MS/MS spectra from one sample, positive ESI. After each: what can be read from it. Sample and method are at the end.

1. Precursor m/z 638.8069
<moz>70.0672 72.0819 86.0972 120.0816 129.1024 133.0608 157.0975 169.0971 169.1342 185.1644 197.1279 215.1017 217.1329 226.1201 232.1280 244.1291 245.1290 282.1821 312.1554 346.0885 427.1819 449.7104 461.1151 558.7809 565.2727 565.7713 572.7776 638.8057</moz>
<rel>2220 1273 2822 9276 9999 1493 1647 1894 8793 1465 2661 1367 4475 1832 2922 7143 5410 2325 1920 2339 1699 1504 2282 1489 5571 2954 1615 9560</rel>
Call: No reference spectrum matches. Formula: undetermined. Low-mass fragments fit 169.1342 C9H17N2O+, 157.0975 C7H13N2O2+, 129.1024 C6H13N2O+, 120.0816 C8H10N+, 86.0972 C5H12N+. Commonly read as 120.0816 (phenylalanine immonium), 86.0972 (leucine or isoleucine immonium), though other structures fit. It comes off at 3.2 min.

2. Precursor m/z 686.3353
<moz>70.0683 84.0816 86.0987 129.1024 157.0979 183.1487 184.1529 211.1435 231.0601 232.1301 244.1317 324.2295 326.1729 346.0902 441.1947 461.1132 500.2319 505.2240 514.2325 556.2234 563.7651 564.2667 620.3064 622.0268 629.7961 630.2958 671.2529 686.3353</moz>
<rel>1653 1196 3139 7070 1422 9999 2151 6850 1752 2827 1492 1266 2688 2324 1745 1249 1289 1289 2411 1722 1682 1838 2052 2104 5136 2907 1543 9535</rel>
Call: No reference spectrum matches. Formula: undetermined. Low-mass fragments fit 157.0979 C7H13N2O2+, 129.1024 C6H13N2O+, 84.0816 C5H10N+. It comes off at 3.3 min.

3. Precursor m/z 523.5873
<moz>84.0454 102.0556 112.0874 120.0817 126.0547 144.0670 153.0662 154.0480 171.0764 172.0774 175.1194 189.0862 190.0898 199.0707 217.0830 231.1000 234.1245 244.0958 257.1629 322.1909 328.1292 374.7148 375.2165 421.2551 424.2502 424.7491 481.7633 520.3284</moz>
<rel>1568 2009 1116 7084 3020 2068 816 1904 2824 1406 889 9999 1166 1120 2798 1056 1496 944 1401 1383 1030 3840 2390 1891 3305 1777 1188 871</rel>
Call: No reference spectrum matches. Formula: undetermined. Low-mass fragments fit 171.0764 C7H11N2O3+, 153.0662 C7H9N2O2+, 120.0817 C8H10N+, 102.0556 C4H8NO2+. Commonly read as 120.0817 (phenylalanine immonium), though other structures fit. It comes off at 3.3 min.

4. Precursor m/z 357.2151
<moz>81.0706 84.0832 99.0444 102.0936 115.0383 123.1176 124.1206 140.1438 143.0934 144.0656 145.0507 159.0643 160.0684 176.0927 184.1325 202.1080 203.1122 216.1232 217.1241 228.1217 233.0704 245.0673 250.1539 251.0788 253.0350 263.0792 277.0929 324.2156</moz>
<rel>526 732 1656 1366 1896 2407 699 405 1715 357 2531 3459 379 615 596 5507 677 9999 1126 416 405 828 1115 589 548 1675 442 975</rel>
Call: Probably not a sample metabolite as such: magnesium adduct ion, MgC17H34N2O2Cl+. Estimated probability 0.51. It comes off at 3.5 min.

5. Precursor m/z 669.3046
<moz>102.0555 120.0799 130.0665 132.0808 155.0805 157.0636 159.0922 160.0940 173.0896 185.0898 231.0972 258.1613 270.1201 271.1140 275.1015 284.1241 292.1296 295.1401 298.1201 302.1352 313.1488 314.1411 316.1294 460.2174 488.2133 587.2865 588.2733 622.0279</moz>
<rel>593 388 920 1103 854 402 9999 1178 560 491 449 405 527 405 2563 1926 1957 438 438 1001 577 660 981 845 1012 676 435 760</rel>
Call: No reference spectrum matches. Formula: undetermined. Low-mass fragments fit 159.0922 C10H11N2+, 132.0808 C9H10N+, 102.0555 C4H8NO2+. Commonly read as 159.0922 (tryptophan immonium), though other structures fit. It comes off at 3.6 min.

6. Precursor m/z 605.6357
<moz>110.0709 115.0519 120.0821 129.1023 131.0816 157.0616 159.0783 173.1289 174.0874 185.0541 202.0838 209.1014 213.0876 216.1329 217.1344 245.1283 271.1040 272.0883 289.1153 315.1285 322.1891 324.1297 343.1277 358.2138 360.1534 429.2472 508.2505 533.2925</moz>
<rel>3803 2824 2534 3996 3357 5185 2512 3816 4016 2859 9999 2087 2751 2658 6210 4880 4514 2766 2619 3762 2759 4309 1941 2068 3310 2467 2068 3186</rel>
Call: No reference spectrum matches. Formula: undetermined. Low-mass fragments fit 174.0874 C6H12N3O3+, 173.1289 C8H17N2O2+, 131.0816 C5H11N2O2+, 129.1023 C6H13N2O+, 110.0709 C5H8N3+. Commonly read as 110.0709 (histidine immonium), though other structures fit. It comes off at 3.6 min.

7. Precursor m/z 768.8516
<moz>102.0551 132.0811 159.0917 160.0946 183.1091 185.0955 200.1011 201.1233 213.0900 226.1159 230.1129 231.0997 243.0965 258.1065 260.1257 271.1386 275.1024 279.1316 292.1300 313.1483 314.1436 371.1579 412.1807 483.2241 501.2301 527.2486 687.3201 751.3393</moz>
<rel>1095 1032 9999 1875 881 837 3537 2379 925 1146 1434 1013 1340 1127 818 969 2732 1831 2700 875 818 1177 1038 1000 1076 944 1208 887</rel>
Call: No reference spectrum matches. Formula: undetermined. Low-mass fragments fit 159.0917 C10H11N2+, 132.0811 C9H10N+, 102.0551 C4H8NO2+. Commonly read as 159.0917 (tryptophan immonium), though other structures fit. It comes off at 3.6 min.

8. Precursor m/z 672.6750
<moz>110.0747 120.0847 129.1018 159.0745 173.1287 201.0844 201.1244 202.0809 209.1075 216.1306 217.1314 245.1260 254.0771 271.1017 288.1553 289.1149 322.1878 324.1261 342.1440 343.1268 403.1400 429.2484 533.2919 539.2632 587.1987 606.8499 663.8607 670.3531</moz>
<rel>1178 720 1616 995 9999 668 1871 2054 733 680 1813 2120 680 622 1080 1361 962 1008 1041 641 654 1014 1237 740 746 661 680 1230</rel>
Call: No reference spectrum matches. Formula: undetermined. Low-mass fragments fit 173.1287 C8H17N2O2+. It comes off at 3.7 min.

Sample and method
Organism: Mus musculus
Acquired on: impact
Sample: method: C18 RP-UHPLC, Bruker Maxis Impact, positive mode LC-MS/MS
Tags: GNPS, Metabolomics, mus musculus
MassIVE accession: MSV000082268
